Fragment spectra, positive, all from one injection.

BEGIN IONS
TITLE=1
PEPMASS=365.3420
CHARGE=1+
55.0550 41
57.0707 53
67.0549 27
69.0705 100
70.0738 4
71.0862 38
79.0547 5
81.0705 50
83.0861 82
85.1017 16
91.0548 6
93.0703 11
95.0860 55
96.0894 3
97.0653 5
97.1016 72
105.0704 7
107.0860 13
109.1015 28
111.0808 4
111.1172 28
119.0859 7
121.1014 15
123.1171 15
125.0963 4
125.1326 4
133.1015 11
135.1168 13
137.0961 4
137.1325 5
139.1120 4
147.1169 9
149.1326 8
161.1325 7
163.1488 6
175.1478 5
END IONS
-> By mass alone: 123.1171 C9H15+, 111.1172 C8H15+, 109.1015 C8H13+, 97.1016 C7H13+, 95.0860 C7H11+, 85.1017 C6H13+, 83.0861 C6H11+, 81.0705 C6H9+. Retention time: 7.2 min.

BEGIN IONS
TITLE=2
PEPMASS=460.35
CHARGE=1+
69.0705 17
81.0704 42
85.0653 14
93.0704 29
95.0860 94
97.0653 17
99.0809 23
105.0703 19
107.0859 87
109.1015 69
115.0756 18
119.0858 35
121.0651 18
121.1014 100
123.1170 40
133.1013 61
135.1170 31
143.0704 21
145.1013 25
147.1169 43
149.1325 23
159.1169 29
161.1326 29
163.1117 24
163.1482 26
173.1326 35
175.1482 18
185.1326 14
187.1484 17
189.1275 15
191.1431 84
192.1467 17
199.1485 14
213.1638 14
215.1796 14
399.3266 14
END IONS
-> Ion C29H47O4+, likely [M+H]+ of C29H46O4; structure open. Class: Prenol lipids. The selected precursor is its M+1 isotope peak. Estimated probability 0.76. Retention time: 7.1 min.

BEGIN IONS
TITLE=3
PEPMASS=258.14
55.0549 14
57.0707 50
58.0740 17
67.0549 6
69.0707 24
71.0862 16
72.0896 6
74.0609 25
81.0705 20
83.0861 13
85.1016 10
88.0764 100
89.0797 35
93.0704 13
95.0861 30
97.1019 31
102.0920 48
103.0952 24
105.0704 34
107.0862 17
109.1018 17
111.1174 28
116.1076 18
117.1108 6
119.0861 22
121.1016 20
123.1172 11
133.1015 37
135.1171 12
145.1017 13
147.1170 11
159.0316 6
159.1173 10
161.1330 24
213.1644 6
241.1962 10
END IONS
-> No confident match or formula. Retention time: 7.2 min.

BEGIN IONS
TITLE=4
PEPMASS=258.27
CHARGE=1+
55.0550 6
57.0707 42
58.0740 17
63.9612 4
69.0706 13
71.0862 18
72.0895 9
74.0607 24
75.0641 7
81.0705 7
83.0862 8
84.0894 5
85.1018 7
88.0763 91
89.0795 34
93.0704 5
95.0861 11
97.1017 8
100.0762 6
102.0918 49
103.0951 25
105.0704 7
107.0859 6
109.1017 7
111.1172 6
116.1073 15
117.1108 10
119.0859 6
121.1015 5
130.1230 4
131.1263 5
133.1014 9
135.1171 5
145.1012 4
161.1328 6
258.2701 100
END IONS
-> No annotation. Retention time: 7.2 min.

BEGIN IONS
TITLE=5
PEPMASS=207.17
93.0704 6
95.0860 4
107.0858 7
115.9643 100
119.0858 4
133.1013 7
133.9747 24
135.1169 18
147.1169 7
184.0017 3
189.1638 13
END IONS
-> No annotation. Retention time: 7.1 min.

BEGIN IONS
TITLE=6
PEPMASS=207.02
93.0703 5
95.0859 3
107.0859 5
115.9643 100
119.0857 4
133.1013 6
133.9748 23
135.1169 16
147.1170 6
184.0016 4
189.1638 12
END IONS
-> Unassigned. Retention time: 7.1 min.

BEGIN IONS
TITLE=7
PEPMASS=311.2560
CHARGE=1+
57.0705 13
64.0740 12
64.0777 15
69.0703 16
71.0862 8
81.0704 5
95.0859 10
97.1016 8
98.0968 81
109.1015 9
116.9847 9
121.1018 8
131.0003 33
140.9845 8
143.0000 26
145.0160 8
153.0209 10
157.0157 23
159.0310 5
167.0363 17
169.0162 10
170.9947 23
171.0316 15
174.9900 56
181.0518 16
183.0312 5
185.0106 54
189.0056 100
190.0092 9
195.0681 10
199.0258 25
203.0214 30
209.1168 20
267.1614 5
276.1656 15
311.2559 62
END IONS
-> By mass alone: 109.1015 C8H13+, 98.0968 C6H12N+, 97.1016 C7H13+, 95.0859 C7H11+, 71.0862 C5H11+, 69.0703 C5H9+. Retention time: 7.2 min.

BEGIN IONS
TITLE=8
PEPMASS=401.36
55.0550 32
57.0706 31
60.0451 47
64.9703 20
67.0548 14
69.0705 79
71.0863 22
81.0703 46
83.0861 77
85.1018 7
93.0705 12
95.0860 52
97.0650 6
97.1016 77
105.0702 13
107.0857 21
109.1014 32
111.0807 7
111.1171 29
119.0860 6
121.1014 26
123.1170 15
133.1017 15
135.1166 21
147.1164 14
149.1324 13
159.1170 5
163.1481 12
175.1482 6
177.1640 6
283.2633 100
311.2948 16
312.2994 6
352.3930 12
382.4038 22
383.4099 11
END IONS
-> By mass alone: 111.1171 C8H15+, 109.1014 C8H13+, 107.0857 C8H11+, 97.1016 C7H13+, 95.0860 C7H11+, 83.0861 C6H11+, 81.0703 C6H9+, 69.0705 C5H9+. Retention time: 7.2 min.

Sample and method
Sample origin: Euphorbiaceae
Instrument: Q-Exactive Plus
Preparation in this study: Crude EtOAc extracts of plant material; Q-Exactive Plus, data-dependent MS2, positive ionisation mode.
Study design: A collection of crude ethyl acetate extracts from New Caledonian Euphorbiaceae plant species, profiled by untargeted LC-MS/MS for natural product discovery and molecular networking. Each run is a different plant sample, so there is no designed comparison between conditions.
Sample metadata: setting: New Caledonia; material: plant crude extract; method: Q-Exactive Plus, ddMS2, positive mode; extract: ethyl acetate
Dataset: New Caledonian Euphorbiaceae part1
Keywords: euphorbiaceae, new-caledonia
Repository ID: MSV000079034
